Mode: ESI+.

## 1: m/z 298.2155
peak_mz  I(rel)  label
158.062  3
159.068  44
160.074  5
172.076  44  C11H10NO+ loss of C9H18
173.083  8
174.080  2
175.067  1
176.070  2
183.070  2
184.080  3
185.089  2
186.096  2
187.098  2
196.074  2
197.085  2
198.093  4  C13H12NO+ loss of C7H16
199.099  2
210.090  2
212.108  3  C14H14NO+ loss of C6H14
240.136  1
296.202  9
298.218  100  precursor
Call: [M+H]+ of C20H27NO; a weak lead is CCCCCCCCC=CCc1cc(=O)c2ccccc2[nH]1 or something close to it. Confidence 0.51. RT = 4.6 min.
Possible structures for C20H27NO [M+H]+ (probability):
0.51 CCCCCCCCC=CCc1cc(=O)c2ccccc2[nH]1
0.06 2-[(E)-dec-1-enyl]-1-methylquinolin-4-one, CCCCCCCCC=Cc1cc(=O)c2ccccc2n1C
0.04 2-octyl-1-prop-1-enylquinolin-4-one, CC=Cn1c(CCCCCCCC)cc(=O)c2ccccc21
0.39 none of these

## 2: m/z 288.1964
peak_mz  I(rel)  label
130.067  1
146.061  1
147.067  2
158.061  2  C10H8NO+ loss of C8H18O
159.070  32
160.070  3
162.056  10  C9H8NO2+ loss of C9H18
163.059  1
172.077  7  C11H10NO+ loss of C7H16O
173.083  2
174.056  2  C10H8NO2+ loss of C8H18
175.065  15
176.070  4
186.090  12  C12H12NO+ loss of C6H14O
187.091  1
188.072  4  C11H10NO2+ loss of C7H16
200.106  2  C13H14NO+ loss of C5H12O
214.124  1  C14H16NO+ loss of C4H10O
228.139  1
270.188  2  C18H24NO+ loss of H2O
286.184  6
288.199  100
Call: Ion formula C18H26NO2+; adduct and structure open. Confidence 1.00. RT = 4.6 min

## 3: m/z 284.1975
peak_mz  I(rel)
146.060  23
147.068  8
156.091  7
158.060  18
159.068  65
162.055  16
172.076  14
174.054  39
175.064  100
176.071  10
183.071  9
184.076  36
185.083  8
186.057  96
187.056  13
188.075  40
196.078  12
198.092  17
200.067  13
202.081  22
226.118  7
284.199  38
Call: Reads as calcium adduct ion (CaC13H30N3O+). Confidence 0.91. RT = 4.6 min

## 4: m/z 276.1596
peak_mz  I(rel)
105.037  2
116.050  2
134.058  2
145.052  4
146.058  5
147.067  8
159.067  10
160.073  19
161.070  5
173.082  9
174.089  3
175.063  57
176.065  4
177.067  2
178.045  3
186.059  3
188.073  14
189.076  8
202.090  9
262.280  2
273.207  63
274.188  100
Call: Likely formula C16H21NO3 ([M+H]+, ion C16H22NO3+). Some main peaks are unassigned, so the spectrum may be mixed. RT = 4.5 min

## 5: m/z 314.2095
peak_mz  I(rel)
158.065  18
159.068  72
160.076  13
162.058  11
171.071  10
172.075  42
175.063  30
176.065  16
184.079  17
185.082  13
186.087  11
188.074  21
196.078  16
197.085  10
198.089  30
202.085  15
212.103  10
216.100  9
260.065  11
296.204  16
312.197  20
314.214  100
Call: Ion formula probably C20H28NO2+. RT = 4.5 min

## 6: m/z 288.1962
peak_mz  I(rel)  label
130.066  1
146.061  2
147.070  2
158.060  4  C10H8NO+ loss of C8H18O
159.070  41
160.072  4
162.056  11  C9H8NO2+ loss of C9H18
172.076  9  C11H10NO+ loss of C7H16O
173.082  2
175.064  16
176.070  3
186.091  14  C12H12NO+ loss of C6H14O
187.094  1
188.070  4  C11H10NO2+ loss of C7H16
198.092  1
200.109  1
214.123  1
228.142  1
270.187  3  C18H24NO+ loss of H2O
286.182  4
288.198  100  precursor
Call: Ion formula C18H26NO2+; adduct and structure open. Class: Quinolines and derivatives. Confidence 1.00. RT = 4.6 min

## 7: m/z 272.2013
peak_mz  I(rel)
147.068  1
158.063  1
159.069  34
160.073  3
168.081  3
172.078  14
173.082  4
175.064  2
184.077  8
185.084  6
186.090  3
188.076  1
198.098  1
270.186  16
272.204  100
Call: Ion formula probably C18H26NO+. A better scan would help confirm this. RT = 4.6 min

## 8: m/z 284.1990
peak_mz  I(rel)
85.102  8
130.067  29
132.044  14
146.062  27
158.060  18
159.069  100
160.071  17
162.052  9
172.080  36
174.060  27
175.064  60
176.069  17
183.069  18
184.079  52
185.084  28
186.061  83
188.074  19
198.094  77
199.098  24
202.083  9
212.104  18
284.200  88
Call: Likely formula C19H25NO ([M+H]+, ion C19H26NO+). RT = 4.6 min

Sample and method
Organism or sample type: Pseudomonas aeruginosa
Mass spectrometer: microTOF LC
Study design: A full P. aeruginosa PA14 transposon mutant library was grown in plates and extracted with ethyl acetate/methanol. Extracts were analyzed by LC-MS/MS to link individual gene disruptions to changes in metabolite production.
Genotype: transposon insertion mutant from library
Extract: ethyl acetate/methanol
Strain: PA14
Project: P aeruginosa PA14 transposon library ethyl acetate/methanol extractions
Tags: proteomics
